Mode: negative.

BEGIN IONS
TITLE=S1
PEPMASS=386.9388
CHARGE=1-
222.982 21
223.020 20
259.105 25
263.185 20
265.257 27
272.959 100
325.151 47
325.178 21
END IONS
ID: Reads as inorganic or metal-containing ion. A better scan would help confirm this. (p = 0.78). RT 9.4 min. Energy setting: 35.

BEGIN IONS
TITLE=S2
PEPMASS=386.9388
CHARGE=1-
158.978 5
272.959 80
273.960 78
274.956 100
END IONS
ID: Reads as inorganic or metal-containing ion. (p = 0.80). RT 9.5 min. Energy setting: 35.

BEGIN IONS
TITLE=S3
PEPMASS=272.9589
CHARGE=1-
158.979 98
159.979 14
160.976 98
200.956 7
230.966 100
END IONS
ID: Reads as inorganic or metal-containing ion. (p = 0.80). RT 9.8 min. Energy setting: 35.

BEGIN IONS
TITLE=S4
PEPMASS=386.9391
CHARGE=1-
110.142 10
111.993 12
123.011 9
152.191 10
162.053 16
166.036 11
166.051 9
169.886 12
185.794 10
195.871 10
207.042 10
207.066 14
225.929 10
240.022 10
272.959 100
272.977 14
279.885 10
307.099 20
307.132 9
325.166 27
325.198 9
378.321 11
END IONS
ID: Reads as inorganic or metal-containing ion. A better scan would help confirm this. (p = 0.78). RT 10.2 min. Energy setting: 35.

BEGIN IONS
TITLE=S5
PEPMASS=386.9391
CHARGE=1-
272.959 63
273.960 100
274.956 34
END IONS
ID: Reads as inorganic or metal-containing ion. (p = 0.80). RT 10.3 min. Energy setting: 35.

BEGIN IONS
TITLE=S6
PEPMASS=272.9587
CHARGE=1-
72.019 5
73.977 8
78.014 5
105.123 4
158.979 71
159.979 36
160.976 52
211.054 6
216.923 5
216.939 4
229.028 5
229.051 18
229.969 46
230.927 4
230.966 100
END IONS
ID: Reads as inorganic or metal-containing ion. (p = 0.80). RT 10.4 min. Energy setting: 35.

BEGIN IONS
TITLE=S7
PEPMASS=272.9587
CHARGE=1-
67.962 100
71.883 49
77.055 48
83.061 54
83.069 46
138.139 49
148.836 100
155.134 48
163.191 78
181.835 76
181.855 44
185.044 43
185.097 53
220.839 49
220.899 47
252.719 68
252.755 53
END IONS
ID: Reads as inorganic or metal-containing ion. A better scan would help confirm this. (p = 0.78). RT 10.6 min. Energy setting: 35.

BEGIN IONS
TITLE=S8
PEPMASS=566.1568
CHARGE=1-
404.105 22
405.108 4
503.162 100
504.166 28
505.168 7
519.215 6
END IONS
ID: Losses from the precursor: C6H10O5 to 404.105. Ranked ion formulas (unconfirmed): C29H29NO9P- (score 0.26, explains 56%). RT 12.6 min. Energy setting: 35.

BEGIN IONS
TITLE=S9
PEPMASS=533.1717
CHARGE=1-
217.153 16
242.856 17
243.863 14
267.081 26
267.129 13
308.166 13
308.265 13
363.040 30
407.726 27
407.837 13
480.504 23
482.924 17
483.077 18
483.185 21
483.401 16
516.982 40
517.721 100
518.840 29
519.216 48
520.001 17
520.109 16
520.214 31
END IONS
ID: Best ion formula, uncertain: C19H33O17-. Much of the strong signal is not assigned to this ion. RT 13.8 min. Energy setting: 35.

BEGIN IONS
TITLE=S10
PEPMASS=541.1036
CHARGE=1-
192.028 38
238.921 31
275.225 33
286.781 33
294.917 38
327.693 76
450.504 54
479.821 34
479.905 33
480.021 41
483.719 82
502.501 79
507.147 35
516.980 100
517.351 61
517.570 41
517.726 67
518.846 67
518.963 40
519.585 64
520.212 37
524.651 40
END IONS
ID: Reads as inorganic or metal-containing ion. (p = 0.65). RT 14.4 min. Energy setting: 35.

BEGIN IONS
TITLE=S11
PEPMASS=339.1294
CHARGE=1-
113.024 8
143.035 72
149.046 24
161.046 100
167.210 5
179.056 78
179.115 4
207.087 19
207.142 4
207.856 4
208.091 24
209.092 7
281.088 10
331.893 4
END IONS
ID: Best ion formula, uncertain: C13H23O10-. (p = 0.69). RT 18.9 min. Energy setting: 35.
Peak formulas, by exact mass: 281.088: C10H17O9- (C3H6O lost); 207.087: C8H15O6-; 179.056: C6H11O6-; 161.046: C6H9O5-; 149.046: C5H9O5-; 143.035: C6H7O4-; 113.024: C5H5O3-

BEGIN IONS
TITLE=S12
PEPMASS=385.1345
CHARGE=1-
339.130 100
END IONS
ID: Best ion formula, uncertain: C14H25O12-. (p = 0.69). RT 19.2 min. Energy setting: 35.
Peak formulas, by exact mass: 339.130: C13H23O10- (CH2O2 lost)

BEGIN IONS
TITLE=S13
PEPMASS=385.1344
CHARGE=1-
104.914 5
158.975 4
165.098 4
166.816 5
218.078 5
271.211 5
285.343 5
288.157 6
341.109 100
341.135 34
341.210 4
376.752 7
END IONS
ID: Best ion formula, uncertain: C14H25O12-. Likely class: Organooxygen compounds. This ion alone may not settle the call. (p = 0.86). RT 20.6 min. Energy setting: 35.
Peak formulas, by exact mass: 341.109: C12H21O11- (C2H4O lost)

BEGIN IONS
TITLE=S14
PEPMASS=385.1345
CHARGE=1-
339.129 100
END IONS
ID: Best ion formula, uncertain: C14H25O12-. Likely class: Organooxygen compounds. This ion alone may not settle the call. (p = 0.89). RT 23.5 min. Energy setting: 35.
Peak formulas, by exact mass: 339.129: C13H23O10- (CH2O2 lost)

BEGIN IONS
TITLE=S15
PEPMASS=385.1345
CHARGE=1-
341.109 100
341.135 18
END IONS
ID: Ranked ion formulas (unconfirmed): C27H17N2O- (score 0.33, explains 75%). RT 23.5 min. Energy setting: 35.

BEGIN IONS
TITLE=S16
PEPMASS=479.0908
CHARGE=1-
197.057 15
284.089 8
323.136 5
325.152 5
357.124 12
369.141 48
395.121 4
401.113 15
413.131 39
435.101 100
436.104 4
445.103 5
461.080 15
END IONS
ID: Losses from the precursor: H2O to 461.080, CO2 to 435.101. Ranked ion formulas (unconfirmed): C16H23N4O9S2- (score 0.32, explains 94%). RT 24.4 min. Energy setting: 35.

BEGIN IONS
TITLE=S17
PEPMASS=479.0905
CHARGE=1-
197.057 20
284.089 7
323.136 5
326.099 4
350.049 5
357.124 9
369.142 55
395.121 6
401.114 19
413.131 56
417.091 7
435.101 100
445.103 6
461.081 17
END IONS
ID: Losses from the precursor: H2O to 461.081, CO2 to 435.101. Ranked ion formulas (unconfirmed): C16H23N4O9S2- (score 0.21, explains 100%). RT 25.8 min. Energy setting: 35.

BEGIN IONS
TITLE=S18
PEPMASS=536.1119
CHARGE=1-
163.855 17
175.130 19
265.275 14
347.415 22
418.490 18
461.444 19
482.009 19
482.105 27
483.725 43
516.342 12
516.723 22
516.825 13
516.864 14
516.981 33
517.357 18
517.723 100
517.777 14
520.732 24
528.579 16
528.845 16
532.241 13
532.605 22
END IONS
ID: Reads as inorganic or metal-containing ion. (p = 0.65). RT 26.3 min. Energy setting: 35.

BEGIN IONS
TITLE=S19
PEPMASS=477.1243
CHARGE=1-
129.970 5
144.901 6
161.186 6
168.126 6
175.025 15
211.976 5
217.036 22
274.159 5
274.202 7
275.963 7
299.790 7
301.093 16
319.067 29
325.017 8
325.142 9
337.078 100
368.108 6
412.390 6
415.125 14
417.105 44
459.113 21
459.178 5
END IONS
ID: Best ion formula, uncertain: C19H25O14-. (p = 0.77). RT 26.4 min. Energy setting: 35.
Peak formulas, by exact mass: 459.113: C19H23O13- (H2O lost); 417.105: C17H21O12- (C2H4O2 lost); 415.125: C18H23O11- (CH2O3 lost); 337.078: C12H17O11-; 319.067: C12H15O10-; 301.093: C13H17O8-; 217.036: C8H9O7-; 175.025: C6H7O6-

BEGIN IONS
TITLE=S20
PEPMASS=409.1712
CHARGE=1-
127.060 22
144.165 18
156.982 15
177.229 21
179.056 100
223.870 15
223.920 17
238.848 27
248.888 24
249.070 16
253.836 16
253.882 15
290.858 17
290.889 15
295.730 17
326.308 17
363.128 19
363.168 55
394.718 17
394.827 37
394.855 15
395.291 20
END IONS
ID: Composition C17H29O11-; not identified further. Much of the strong signal is not assigned to this ion. RT 27.3 min. Energy setting: 35.

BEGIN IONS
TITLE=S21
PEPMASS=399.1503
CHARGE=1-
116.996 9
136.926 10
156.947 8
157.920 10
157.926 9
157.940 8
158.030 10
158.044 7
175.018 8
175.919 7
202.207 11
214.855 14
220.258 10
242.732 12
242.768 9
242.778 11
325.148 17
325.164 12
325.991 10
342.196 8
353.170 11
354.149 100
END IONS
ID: Best ion formula, uncertain: C15H27O12-. A better scan would help confirm this. Much of the strong signal is not assigned to this ion. RT 27.8 min. Energy setting: 35.

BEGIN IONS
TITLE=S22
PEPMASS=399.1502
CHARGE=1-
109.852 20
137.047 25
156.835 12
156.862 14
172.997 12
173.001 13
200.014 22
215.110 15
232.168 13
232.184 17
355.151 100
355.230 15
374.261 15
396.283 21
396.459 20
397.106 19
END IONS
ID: Best ion formula, uncertain: C15H27O12-. This ion alone may not settle the call. Much of the strong signal is not assigned to this ion. RT 28.2 min. Energy setting: 35.

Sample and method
Listed for the study as a whole: Petroselinum crispum, blank sample
Acquired on: LTQ-FT (Thermo Fisher Scientific)
This injection: organism: Petroselinum crispum; cultivar: Paramount; tissue: root; treatment: cultivation shelf grown
Data set: LC-MS analysis of parsley
